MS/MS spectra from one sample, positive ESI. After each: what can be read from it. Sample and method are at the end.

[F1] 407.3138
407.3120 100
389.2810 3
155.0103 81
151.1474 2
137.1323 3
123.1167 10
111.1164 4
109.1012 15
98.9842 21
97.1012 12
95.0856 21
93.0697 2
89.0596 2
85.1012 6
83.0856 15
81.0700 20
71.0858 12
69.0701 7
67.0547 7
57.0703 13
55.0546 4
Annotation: Fragments with one fitting formula: 123.1167 C9H15+, 109.1012 C8H13+, 97.1012 C7H13+, 95.0856 C7H11+, 85.1012 C6H13+, 83.0856 C6H11+, 81.0700 C6H9+, 71.0858 C5H11+, 69.0701 C5H9+, 67.0547 C5H7+, 57.0703 C4H9+, 55.0546 C4H7+. No confident formula. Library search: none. Eluted at 412 s.

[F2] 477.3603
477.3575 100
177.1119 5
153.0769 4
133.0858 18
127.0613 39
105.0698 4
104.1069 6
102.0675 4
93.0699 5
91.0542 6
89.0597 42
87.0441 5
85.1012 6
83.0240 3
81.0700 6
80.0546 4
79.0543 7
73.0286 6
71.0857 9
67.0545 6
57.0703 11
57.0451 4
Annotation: Fragments with one fitting formula: 153.0769 C6H9N4O+, 133.0858 C6H13O3+, 105.0698 C8H9+, 104.1069 C5H14NO+, 93.0699 C7H9+, 91.0542 C7H7+, 89.0597 C4H9O2+, 87.0441 C4H7O2+, 85.1012 C6H13+, 83.0240 C3H3N2O+, 81.0700 C6H9+, 79.0543 C6H7+, 73.0286 C3H5O2+, 71.0857 C5H11+, 67.0545 C5H7+, 57.0703 C4H9+, 57.0451 C2H5N2+. Commonly read as 133.0858 (polyethylene glycol unit), 91.0542 (benzyl or tropylium), 89.0597 (polyethylene glycol unit), though other structures fit. No confident formula. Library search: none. Eluted at 415 s.

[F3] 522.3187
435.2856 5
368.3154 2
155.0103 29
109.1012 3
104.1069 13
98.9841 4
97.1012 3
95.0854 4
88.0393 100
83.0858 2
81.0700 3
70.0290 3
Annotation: Candidate ion formulas, none certain: C25H49NO8P+ 0.67. Top candidate: [M+H]+ of C25H48NO8P. Assuming C25H49NO8P+: assigned ions: 435.2856 C22H44O6P+, 155.0103 C3H8O5P+, 104.1069 C5H14NO+, 98.9841 H4O4P+, 88.0393 C3H6NO2+. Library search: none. Eluted at 416 s.

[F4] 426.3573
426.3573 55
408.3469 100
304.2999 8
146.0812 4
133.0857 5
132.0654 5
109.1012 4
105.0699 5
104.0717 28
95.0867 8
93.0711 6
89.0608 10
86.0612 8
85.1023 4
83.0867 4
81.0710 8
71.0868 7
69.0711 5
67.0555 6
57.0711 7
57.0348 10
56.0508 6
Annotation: Composition C25H48NO4+; not identified further. Class: Fatty Acyls. A better scan would help confirm this. Eluted at 417 s.
Peaks:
105.0699 C8H9+
132.0654 C5H10NO3+
304.2999 C21H38N+
408.3469 C25H46NO3+ loss of H2O
426.3573 C25H48NO4+ (precursor)

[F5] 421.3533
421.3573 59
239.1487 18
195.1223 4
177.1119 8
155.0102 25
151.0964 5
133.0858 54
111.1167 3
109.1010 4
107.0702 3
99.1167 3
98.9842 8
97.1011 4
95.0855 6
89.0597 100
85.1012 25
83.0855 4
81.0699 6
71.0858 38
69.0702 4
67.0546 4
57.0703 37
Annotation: Fragments with one fitting formula: 133.0858 C6H13O3+, 95.0855 C7H11+, 89.0597 C4H9O2+, 85.1012 C6H13+, 81.0699 C6H9+, 71.0858 C5H11+, 57.0703 C4H9+. Commonly read as 133.0858 (polyethylene glycol unit), 89.0597 (polyethylene glycol unit), though other structures fit. Candidate ion formulas, none certain: C23H49O6+ 0.22. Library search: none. Eluted at 434 s.

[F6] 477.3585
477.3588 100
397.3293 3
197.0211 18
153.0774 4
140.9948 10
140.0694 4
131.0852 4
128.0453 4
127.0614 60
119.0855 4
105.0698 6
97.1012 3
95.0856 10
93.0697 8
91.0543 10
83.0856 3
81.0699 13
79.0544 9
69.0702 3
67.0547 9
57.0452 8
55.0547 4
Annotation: Ion formula probably C29H49O5+. Another ion of the same compound would help confirm this. Eluted at 438 s.

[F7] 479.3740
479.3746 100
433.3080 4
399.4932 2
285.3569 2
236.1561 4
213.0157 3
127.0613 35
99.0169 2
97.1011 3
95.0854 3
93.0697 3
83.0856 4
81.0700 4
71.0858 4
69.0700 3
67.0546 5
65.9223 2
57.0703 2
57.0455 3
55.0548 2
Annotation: Candidate ion formulas, none certain: C30H47N4O+ 0.56. Top candidate: [M+H]+ of C30H46N4O. Assuming C30H47N4O+: assigned ions: 127.0613 C4H7N4O+, 97.1011 C7H13+, 95.0854 C7H11+, 93.0697 C7H9+, 83.0856 C6H11+, 81.0700 C6H9+, 71.0858 C5H11+, 69.0700 C5H9+, 67.0546 C5H7+, 57.0703 C4H9+, 57.0455 C2H5N2+, 55.0548 C4H7+. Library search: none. Eluted at 443 s.

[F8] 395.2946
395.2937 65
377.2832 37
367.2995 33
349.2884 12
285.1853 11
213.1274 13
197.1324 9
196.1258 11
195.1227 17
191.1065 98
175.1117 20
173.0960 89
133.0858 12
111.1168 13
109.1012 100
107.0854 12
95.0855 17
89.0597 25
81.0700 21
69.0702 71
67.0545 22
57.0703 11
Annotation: Ion C27H39O2+, likely [M+H-2H2O]+ of C27H42O4; structure open. Eluted at 444 s.
Peaks:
57.0703 C4H9+
67.0545 C5H7+
69.0702 C5H9+
81.0700 C6H9+
95.0855 C7H11+
107.0854 C8H11+
109.1012 C8H13+
111.1168 C8H15+
173.0960 C12H13O+
175.1117 C12H15O+
191.1065 C12H15O2+
197.1324 C15H17+
213.1274 C15H17O+
285.1853 C19H25O2+
349.2884 C26H37+ loss of CH2O2
367.2995 C26H39O+ loss of CO
377.2832 C27H37O+ loss of H2O
395.2937 C27H39O2+ (precursor)

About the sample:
Source given for the study: environmental samples
Mass spectrometer: Q Exactive
Preparation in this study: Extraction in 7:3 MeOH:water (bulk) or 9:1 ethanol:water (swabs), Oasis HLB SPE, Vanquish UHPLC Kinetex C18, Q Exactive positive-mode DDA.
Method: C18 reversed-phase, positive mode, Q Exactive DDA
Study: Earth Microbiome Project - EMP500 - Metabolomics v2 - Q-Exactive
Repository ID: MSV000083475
